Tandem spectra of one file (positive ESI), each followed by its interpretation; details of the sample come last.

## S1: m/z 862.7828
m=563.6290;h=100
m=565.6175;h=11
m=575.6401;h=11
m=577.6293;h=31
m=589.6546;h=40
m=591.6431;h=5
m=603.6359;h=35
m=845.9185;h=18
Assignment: Ion formula probably C54H104NO6+. This scan alone may not settle the call. RT = 28.0 min

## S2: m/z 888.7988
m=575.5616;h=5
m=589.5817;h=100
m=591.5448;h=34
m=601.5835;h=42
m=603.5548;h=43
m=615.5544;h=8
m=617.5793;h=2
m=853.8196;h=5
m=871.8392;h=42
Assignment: Ion formula probably C56H106NO6+. RT = 28.0 min

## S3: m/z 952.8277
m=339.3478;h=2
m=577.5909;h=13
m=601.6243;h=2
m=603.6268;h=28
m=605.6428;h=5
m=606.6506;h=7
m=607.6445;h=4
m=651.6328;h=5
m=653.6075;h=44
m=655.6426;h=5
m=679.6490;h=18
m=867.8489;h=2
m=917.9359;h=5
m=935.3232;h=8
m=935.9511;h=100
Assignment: Ion formula probably C61H110NO6+. This scan alone may not settle the call. RT = 28.0 min

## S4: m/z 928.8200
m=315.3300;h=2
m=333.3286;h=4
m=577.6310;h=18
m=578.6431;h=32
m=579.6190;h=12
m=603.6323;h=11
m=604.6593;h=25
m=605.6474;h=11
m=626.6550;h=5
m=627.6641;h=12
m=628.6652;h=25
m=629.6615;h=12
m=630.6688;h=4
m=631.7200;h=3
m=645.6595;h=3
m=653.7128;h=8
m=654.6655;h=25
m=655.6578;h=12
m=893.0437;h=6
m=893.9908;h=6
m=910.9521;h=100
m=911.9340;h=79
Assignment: Ion formula probably C59H108NO6+. The selected precursor is its M+2 isotope peak. RT = 28.0 min

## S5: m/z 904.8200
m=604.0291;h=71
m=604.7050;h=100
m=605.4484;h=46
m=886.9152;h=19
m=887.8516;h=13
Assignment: Ion formula probably C57H108NO6+. The selected precursor is its M+2 isotope peak. RT = 28.2 min

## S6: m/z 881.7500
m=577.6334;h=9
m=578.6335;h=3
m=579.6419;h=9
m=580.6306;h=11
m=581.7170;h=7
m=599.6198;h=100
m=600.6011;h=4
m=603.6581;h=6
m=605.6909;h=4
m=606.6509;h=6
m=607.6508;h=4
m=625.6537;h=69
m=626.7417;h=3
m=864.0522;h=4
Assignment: Composition C55H102NaO6+; not identified further. This scan alone may not settle the call. RT = 28.2 min

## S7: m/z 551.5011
m=95.0852;h=56 (C7H11+)
m=96.0885;h=1
m=97.1008;h=17 (C7H13+)
m=109.1009;h=40 (C8H13+)
m=110.1043;h=1
m=111.1165;h=7 (C8H15+)
m=123.1167;h=23 (C9H15+)
m=125.1323;h=3 (C9H17+)
m=137.1324;h=12 (C10H17+)
m=139.1481;h=1
m=151.1481;h=4 (C11H19+)
m=165.1636;h=3 (C12H21+)
m=179.1793;h=1
m=221.2261;h=7 (C16H29+)
m=239.2368;h=29 (C16H31O+)
m=240.2398;h=2
m=551.5032;h=100 (precursor)
Assignment: Composition C35H67O4+; not identified further. Likely class: Glycerolipids. Confidence 1.00. RT = 28.2 min

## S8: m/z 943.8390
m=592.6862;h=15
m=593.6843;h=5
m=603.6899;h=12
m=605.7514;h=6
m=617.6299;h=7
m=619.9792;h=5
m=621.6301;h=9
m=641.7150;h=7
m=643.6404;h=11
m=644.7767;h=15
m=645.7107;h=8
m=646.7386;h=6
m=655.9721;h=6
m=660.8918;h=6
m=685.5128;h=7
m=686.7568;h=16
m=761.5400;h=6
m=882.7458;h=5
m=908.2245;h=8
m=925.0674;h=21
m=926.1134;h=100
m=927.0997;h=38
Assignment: Ion formula probably C59H111N2O6+. This ion alone may not settle the call. RT = 28.3 min

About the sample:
MS platform: LTQ Velos ETD
Preparation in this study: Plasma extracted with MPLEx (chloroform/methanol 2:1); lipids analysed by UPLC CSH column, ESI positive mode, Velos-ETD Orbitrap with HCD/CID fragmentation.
Run type: pooled QC
Method: LC-MS/MS lipidomics, positive mode
Study: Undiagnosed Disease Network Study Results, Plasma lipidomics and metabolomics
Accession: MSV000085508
